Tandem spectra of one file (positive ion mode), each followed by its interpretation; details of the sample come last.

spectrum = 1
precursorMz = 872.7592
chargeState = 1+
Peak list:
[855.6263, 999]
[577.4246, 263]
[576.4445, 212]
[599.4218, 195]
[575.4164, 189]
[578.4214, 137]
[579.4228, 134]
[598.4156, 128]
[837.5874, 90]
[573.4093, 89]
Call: The ion is C55H100NO6+. What was isolated is the M+2 isotope of that ion. Observed at 1617 s.

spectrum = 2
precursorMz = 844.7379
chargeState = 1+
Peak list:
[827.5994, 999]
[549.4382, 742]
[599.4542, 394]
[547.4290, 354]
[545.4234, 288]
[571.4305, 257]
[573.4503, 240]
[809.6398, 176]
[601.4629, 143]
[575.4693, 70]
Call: Ion formula probably C53H98NO6+. Much of the strong signal is not assigned to this ion. Observed at 1608 s.

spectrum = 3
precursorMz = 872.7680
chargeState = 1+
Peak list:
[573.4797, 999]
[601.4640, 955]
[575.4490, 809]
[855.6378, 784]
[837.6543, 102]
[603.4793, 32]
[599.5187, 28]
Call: Ion formula probably C55H102NO6+. Much of the strong signal is not assigned to this ion. Observed at 1627 s.

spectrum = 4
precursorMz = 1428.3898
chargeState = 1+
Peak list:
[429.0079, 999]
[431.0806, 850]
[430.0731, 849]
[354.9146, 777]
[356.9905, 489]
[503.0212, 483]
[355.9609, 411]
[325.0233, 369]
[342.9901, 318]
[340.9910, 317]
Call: Likely siloxane background ion. This scan alone may not settle the call. Confidence 0.93. Observed at 1604 s.

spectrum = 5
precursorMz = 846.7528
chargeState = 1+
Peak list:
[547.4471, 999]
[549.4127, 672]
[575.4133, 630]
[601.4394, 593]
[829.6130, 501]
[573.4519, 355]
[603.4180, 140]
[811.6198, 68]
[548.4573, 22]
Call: Ion formula probably C53H100NO6+. This scan alone may not settle the call. Much of the strong signal is not assigned to this ion. Observed at 1626 s.

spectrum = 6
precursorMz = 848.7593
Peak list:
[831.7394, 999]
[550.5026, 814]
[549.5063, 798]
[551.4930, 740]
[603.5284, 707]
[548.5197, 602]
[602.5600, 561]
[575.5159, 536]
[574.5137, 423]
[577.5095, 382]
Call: The ion is C53H100NO6+. What was isolated is the M+2 isotope of that ion. Observed at 1628 s.

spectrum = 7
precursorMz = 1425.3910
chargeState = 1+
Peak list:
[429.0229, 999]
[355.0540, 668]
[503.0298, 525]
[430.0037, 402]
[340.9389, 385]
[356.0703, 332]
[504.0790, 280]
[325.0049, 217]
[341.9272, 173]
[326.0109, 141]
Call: Likely siloxane background ion. This scan alone may not settle the call. Confidence 0.93. Observed at 1604 s.

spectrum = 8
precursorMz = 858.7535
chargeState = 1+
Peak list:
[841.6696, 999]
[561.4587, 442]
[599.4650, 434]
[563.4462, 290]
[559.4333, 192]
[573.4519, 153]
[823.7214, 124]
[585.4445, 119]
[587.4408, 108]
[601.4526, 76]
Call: Ion formula probably C54H100NO6+. This scan alone may not settle the call. Much of the strong signal is not assigned to this ion. Observed at 1620 s.

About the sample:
Species: Homo sapiens
Acquired on: LTQ Velos ETD
Method: LC-MS/MS lipidomics positive mode
Material: blood plasma
Clinical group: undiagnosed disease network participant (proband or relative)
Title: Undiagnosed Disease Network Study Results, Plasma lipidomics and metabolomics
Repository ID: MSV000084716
